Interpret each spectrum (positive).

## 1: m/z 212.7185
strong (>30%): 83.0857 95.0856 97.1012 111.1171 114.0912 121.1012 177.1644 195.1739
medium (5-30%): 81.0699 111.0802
No formula scored well. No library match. Eluted at 148 s. Energy setting: 30.

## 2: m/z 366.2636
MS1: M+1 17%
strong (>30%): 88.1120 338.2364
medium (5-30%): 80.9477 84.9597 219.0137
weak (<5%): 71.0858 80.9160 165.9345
Ion formula probably C21H36NO4+. This scan alone may not settle the call. Estimated probability 0.77. Eluted at 150 s. Energy setting: 30.
Assigned peaks: 71.0858: C5H11+; 88.1120: C5H14N+

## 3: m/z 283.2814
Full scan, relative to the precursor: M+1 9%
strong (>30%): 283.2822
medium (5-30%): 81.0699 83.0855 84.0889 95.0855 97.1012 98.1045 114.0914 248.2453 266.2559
The ion is C18H36NO+. The selected precursor is its M+1 isotope peak. Estimated probability 0.98. Eluted at 147 s. Energy setting: 30.

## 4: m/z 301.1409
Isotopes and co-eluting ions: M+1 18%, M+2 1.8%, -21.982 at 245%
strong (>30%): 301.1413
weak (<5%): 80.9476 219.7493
The ion is C16H22NaO4+. Another ion of the same compound would help confirm this. Eluted at 159 s. Energy setting: 30.

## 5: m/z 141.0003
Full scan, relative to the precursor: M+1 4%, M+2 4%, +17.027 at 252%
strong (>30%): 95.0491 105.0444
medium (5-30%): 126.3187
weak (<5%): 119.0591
The ion is C6H5O2S+. This scan alone may not settle the call. Much of the strong signal is not assigned to this ion. Eluted at 141 s. Energy setting: 30.

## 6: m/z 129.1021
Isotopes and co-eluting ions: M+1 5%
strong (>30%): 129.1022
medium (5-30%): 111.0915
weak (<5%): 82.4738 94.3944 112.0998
Ion C6H13N2O+, likely [M+H]+ of C6H12N2O; structure open. Estimated probability 0.88. Eluted at 141 s. Energy setting: 30.
Assigned peaks: 111.0915: C6H11N2+ (H2O lost); 129.1022: C6H13N2O+ (precursor)

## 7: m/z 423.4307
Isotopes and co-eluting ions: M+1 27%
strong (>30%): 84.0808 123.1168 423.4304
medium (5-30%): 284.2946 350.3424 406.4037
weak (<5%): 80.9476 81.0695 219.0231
[M+H]+ of C27H54N2O; probably N-(2,2,6,6-tetramethylpiperidin-4-yl)octadecanamide, CCCCCCCCCCCCCCCCCC(=O)NC1CC(C)(C)NC(C)(C)C1 or a near isomer. Estimated probability 0.72. Eluted at 151 s. Energy setting: 30.
Possible structures for C27H54N2O [M+H]+ (probability): N-(2,2,6,6-tetramethylpiperidin-4-yl)octadecanamide, CCCCCCCCCCCCCCCCCC(=O)NC1CC(C)(C)NC(C)(C)C1 (0.72); none of these (0.28)
Assigned peaks: 81.0695: C6H9+; 84.0808: C5H10N+; 123.1168: C9H15+; 284.2946: C18H38NO+; 350.3424: C23H44NO+ (C4H11N lost); 406.4037: C27H52NO+ (NH3 lost); 423.4304: C27H55N2O+ (precursor)

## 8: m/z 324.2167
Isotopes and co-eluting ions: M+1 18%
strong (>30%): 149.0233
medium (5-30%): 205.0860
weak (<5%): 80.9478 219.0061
Ion C18H30NO4+, likely [M+NH4]+ of C18H26O4; structure open. Estimated probability 0.97. Eluted at 144 s. Energy setting: 30.
Possible structures for C18H26O4 [M+NH4]+ (probability): 1-O-butyl 2-O-hexyl benzene-1,2-dicarboxylate, CCCCCCOC(=O)c1ccccc1C(=O)OCCCC (0.12); none of these (0.88)
Assigned peaks: 149.0233: C8H5O3+

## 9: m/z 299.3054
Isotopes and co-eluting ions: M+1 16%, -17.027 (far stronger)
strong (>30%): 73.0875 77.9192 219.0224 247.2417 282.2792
Ion formula probably C18H39N2O+. Much of the strong signal is not assigned to this ion. Eluted at 146 s. Energy setting: 30.

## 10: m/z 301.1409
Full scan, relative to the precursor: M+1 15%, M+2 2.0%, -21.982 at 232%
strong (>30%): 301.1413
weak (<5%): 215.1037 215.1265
Tentatively Dibutyl phthalate, CCCCOC(=O)c1ccccc1C(=O)OCCCC or a related isomer (C16H22O4, [M+Na]+). Another ion of the same compound would help confirm this. Estimated probability 0.54. Eluted at 152 s. Energy setting: 30.
Assigned peaks: 215.1037: C12H16NaO2+ (C4H6O2 lost); 301.1413: C16H22NaO4+ (precursor)

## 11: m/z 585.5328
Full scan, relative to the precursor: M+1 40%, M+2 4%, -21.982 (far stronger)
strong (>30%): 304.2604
The ion is C36H70N2NaO2+. Another ion of the same compound would help confirm this. Estimated probability 0.98. Eluted at 148 s. Energy setting: 30.
Assigned peaks: 304.2604: C18H35NNaO+

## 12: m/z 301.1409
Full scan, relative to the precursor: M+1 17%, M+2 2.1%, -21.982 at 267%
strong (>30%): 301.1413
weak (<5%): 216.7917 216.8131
The ion is C16H22NaO4+. Another ion of the same compound would help confirm this. Eluted at 145 s. Energy setting: 30.

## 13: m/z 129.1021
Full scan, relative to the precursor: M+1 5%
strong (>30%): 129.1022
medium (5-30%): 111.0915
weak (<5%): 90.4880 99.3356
Ion C6H13N2O+, likely [M+H]+ of C6H12N2O; structure open. This scan alone may not settle the call. Estimated probability 0.82. Eluted at 159 s. Energy setting: 30.
Possible structures for C6H12N2O [M+H]+ (probability): N-(3,4,5,6-tetrahydro-2H-azepin-7-yl)hydroxylamine, ONC1=NCCCCC1 (0.08); 1-oxido-4-aza-1-azoniabicyclo[2.2.2]octane, [O-][N+]12CCN(CC1)CC2 (0.05); none of these (0.87)
Assigned peaks: 111.0915: C6H11N2+ (H2O lost); 129.1022: C6H13N2O+ (precursor)

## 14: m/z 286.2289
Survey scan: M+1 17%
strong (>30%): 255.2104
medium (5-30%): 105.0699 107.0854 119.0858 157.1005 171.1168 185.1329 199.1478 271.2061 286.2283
Low-mass fragments fit 171.1168 C13H15+, 119.0858 C9H11+, 107.0854 C8H11+, 105.0699 C8H9+. No formula scored well. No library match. Eluted at 142 s. Energy setting: 30.

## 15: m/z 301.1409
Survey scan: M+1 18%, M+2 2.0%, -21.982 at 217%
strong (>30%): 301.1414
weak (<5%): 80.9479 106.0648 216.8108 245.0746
The ion is C16H22NaO4+. Another ion of the same compound would help confirm this. Eluted at 142 s. Energy setting: 30.

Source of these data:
Sample origin: Homo sapiens
Instrument: Thermo Q Exactive HF hybrid Orbitrap
Treatment: fatty acid supplementation
Material: iPSC-derived cardiomyocytes
Time: 6 days
Genotype: HADHA mutant
Method: reversed phase C18, positive mode
Mass range: lowmz
Project: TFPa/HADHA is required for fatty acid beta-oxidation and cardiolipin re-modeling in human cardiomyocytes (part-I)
